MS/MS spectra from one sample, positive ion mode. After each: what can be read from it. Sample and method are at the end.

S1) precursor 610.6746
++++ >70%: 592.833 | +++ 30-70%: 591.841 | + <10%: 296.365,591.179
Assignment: Reads as inorganic or metal-containing ion. Elutes at 1640 s.

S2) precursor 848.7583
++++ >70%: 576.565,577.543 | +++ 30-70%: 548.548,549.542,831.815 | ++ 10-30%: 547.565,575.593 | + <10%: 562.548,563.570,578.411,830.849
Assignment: Ion formula probably C53H100NO6+. What was isolated is the M+2 isotope of that ion. Elutes at 1642 s.

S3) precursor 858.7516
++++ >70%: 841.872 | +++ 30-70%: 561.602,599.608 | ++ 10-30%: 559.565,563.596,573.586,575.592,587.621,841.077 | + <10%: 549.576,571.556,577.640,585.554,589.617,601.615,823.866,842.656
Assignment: Ion formula probably C54H100NO6+. Elutes at 1638 s.

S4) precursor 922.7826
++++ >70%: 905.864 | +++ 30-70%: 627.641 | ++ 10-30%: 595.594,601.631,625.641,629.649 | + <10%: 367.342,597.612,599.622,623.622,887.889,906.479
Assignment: Ion formula probably C59H104NO6+. Elutes at 1641 s.

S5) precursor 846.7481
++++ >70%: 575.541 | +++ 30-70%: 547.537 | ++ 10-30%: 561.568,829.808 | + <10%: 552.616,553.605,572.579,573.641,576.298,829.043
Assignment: Ion formula probably C53H100NO6+. This scan alone may not settle the call. Elutes at 1638 s.

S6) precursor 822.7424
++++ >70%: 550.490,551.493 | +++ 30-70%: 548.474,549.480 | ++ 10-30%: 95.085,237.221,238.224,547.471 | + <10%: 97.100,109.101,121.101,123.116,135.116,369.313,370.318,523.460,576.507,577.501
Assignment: Ion formula probably C51H98NO6+. What was isolated is the M+2 isotope of that ion. Elutes at 1644 s.

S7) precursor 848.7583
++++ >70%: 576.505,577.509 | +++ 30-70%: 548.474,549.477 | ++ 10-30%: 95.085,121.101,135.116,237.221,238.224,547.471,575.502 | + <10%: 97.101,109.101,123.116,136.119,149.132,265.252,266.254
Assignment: Ion formula probably C53H100NO6+. What was isolated is the M+2 isotope of that ion. Elutes at 1642 s.

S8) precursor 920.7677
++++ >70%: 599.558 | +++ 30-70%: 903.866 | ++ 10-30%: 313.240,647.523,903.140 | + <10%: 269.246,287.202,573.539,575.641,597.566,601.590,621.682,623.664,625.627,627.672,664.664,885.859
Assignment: Ion formula probably C59H102NO6+. Elutes at 1636 s.
Fragment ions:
- 647.523 = C40H71O6+
- 601.590 = C41H77O2+
- 599.558 = C37H75O5+
- 313.240 = C21H31NO+•

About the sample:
Source given for the study: soil microbial community
MS platform: LTQ Orbitrap Velos Pro
Treatment: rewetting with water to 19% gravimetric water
Material: arid grassland soil
Method: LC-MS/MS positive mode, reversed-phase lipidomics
Time: 20 min after wet-up
Dataset: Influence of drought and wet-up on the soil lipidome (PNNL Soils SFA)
